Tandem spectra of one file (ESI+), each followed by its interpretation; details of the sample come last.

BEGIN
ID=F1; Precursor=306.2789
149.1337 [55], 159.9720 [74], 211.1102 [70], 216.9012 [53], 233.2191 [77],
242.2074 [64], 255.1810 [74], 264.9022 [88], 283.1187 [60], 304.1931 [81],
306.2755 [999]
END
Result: Tentative composition C18H37NNaO+. This ion alone may not settle the call. Observed at 550 s.

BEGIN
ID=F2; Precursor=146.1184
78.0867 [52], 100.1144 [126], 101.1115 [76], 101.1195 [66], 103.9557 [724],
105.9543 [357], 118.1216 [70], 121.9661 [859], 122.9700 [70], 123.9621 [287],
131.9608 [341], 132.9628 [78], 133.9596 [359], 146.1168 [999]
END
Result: Likely inorganic or metal-containing ion. Observed at 665 s.

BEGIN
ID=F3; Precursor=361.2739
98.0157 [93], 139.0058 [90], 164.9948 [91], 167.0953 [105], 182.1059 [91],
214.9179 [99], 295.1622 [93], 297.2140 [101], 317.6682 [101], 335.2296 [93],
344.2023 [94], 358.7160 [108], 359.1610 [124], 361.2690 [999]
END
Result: Tentative composition C21H38NaO3+. This ion alone may not settle the call. Observed at 494 s.

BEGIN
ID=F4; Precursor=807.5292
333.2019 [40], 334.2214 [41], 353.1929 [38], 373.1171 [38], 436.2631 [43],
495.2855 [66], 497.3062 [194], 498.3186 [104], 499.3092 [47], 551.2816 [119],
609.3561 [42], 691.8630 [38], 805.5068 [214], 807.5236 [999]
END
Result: Tentative composition C44H81KO8P+. This ion alone may not settle the call. Observed at 565 s.
Assigned peaks: 807.5236 precursor; 333.2019 C20H29O4+

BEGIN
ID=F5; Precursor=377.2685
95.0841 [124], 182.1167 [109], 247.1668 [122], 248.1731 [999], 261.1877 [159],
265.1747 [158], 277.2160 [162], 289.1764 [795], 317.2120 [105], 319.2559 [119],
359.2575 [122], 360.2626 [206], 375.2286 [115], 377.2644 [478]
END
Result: Tentative composition C23H37O4+. This ion alone may not settle the call. Observed at 503 s.
Assigned peaks: 377.2644 precursor; 359.2575 C23H35O3+ loss of H2O; 317.2120 C20H29O3+ loss of C3H8O; 289.1764 C18H25O3+ loss of C5H12O; 277.2160 C18H29O2+ loss of C5H8O2; 261.1877 C17H25O2+ loss of C6H12O2; 247.1668 C16H23O2+ loss of C7H14O2; 95.0841 C7H11+

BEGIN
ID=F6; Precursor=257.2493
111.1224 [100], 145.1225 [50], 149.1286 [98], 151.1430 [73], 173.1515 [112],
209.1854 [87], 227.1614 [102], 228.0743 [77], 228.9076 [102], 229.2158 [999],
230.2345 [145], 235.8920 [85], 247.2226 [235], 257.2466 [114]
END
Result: [M+H]+ of C16H32O2; a weak lead is Ethyl myristate, CCCCCCCCCCCCCC(=O)OCC or something close to it. Likely class: Fatty Acyls. Observed at 593 s.
Chance of each structure for C16H32O2 [M+H]+: Ethyl myristate, CCCCCCCCCCCCCC(=O)OCC, p=0.56; Hexyl decanoate, CCCCCCCCCC(=O)OCCCCCC, p=0.07; Octyl octanoate, CCCCCCCCOC(=O)CCCCCCC, p=0.06; something else, p=0.31
Assigned peaks: 257.2466 precursor; 229.2158 C14H29O2+ loss of C2H4; 173.1515 C10H21O2+ loss of C6H12; 145.1225 C8H17O2+ loss of C8H16

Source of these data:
Species: Cyanobacteria
Mass spectrometer: maXis
Preparation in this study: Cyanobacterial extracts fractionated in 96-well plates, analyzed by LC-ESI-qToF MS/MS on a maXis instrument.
Method: LC-ESI-qToF MS/MS, maXis
Study: Cyanobacteria
